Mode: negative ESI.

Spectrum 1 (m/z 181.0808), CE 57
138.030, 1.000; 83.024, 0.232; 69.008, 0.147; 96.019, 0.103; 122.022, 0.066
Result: Unknown. The spectrum may be mixed. Eluted at 2.0 min.

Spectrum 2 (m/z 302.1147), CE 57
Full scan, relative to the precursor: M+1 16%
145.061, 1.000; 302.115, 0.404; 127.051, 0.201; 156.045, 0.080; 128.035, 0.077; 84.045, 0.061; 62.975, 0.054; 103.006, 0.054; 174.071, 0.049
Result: [M-H]- of C15H17N3O4; best candidate, uncertain: NC(=O)CCC(NC(=O)Cc1cc2ccccc2[nH]1)C(=O)O. Class: Carboxylic acids and derivatives. Eluted at 2.0 min.
Assigned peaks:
  84.045 C4H6NO-
  127.051 C5H7N2O2-
  128.035 C5H6NO3-
  145.061 C5H9N2O3-
  156.045 C10H6NO-
  302.115 C15H16N3O4- (precursor)
Possible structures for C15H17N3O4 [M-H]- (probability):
  0.51 NC(=O)CCC(NC(=O)Cc1cc2ccccc2[nH]1)C(=O)O
  0.14 indol-3-ylacetylglutamine, NC(=O)CCC(NC(=O)Cc1c[nH]c2ccccc12)C(=O)O
  0.35 something else

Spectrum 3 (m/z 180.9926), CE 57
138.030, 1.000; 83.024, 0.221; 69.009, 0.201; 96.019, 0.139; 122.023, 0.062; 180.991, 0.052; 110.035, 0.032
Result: No confident match or formula. The spectrum may be mixed. Eluted at 2.0 min.

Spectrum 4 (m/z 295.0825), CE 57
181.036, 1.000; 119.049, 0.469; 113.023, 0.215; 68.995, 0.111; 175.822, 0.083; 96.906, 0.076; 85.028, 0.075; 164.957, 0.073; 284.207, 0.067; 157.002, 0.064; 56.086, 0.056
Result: Ion formula probably C14H15O7-. This ion alone may not settle the call. The spectrum may be mixed. Eluted at 2.1 min.

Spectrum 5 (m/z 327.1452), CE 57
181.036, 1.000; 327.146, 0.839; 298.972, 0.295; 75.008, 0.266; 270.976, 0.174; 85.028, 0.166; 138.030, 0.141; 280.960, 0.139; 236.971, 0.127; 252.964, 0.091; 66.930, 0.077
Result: Ion formula probably C16H23O7-. This ion alone may not settle the call. The spectrum may be mixed. Eluted at 2.0 min.

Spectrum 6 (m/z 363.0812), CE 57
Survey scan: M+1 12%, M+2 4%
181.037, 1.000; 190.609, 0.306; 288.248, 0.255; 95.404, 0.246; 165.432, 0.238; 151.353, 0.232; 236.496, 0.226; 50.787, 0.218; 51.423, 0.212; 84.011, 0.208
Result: Composition C12H11N8O6-; not identified further. This scan alone may not settle the call. Some main peaks are unassigned, so the spectrum may be mixed. Eluted at 2.1 min.

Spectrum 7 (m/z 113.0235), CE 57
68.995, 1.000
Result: Ion formula probably C5H5O3-. Possibly formed in the source. Some main peaks are unassigned, so the spectrum may be mixed. The spectrum may be mixed. Eluted at 2.0 min.

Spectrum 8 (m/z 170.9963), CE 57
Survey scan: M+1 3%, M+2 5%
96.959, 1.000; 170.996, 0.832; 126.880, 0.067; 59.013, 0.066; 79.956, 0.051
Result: Ion formula probably C3H7O6S-. Eluted at 2.1 min.
Assigned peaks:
  59.013 C2H3O2-
  96.959 HO4S- (loss of C3H6O2)
  170.996 C3H7O6S- (precursor)

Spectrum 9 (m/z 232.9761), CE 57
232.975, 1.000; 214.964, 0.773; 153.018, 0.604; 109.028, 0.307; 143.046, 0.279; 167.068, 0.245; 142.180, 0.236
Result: C7H5O7S-; most likely C7H6O7S as [M-H]-. No structure assigned. The spectrum may be mixed. Eluted at 2.1 min.
Assigned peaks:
  109.028 C6H5O2-
  153.018 C7H5O4- (loss of SO3)
  232.975 C7H5O7S- (precursor)
Possible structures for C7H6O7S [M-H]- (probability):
  0.11 2-Hydroxy-5-(sulfooxy)benzoic acid, O=C(O)c1cc(OS(=O)(=O)O)ccc1O
  0.06 4-Hydroxy-3-(sulfooxy)benzoic acid, O=C(O)c1ccc(O)c(OS(=O)(=O)O)c1
  0.04 2,3-dihydroxy-6-sulfobenzoic acid, O=C(O)c1c(S(=O)(=O)O)ccc(O)c1O
  0.79 something else

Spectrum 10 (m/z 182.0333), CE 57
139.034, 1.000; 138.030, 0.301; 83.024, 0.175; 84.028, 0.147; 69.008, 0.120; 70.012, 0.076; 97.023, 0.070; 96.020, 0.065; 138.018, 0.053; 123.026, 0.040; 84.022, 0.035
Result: Not annotated. The spectrum may be mixed. Eluted at 2.0 min.

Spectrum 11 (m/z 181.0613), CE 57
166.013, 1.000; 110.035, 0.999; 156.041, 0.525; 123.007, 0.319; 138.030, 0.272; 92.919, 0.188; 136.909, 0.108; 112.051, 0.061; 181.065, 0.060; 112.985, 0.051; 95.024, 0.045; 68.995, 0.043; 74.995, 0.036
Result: Ion formula probably C8H9N2O3-. This spectrum alone may not be enough to confirm it. The spectrum may be mixed. Eluted at 2.1 min.

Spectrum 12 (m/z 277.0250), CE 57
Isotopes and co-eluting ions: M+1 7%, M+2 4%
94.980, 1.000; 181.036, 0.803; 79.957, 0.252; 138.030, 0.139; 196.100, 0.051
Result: Candidate ion formulas, none certain: C7H9N4O6S- (92% of fragment height). Eluted at 2.0 min.

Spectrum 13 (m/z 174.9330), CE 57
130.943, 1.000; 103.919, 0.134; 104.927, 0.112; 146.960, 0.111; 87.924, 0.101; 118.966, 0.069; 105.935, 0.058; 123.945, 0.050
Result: Reads as inorganic or metal-containing ion. Eluted at 2.1 min.

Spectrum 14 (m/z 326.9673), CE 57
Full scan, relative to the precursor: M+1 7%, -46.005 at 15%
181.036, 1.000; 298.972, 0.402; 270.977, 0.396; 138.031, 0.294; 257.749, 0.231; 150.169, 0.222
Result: Candidate ion formulas, none certain: C8H9O10P2- (75% of fragment height). Neutral losses: CO to 298.972. Eluted at 2.0 min.

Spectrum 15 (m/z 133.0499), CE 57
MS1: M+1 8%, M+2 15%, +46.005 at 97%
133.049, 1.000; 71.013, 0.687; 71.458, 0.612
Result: Ion formula probably C5H9O4-. This scan alone may not settle the call. Eluted at 2.1 min.
Assigned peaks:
  71.013 C3H3O2- (loss of C2H6O2)
  133.049 C5H9O4- (precursor)

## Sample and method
MS platform: Thermo Q Exactive HF hybrid Orbitrap
Study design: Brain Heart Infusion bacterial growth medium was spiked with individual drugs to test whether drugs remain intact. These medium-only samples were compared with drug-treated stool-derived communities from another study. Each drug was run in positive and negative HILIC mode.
Run details: run type: medium control; material: bacterial growth medium; medium: Brain Heart Infusion; chromatography: HILIC; ACQUITY UPLC BEH Amide (150 x 2.1mm,1.7um)
Project: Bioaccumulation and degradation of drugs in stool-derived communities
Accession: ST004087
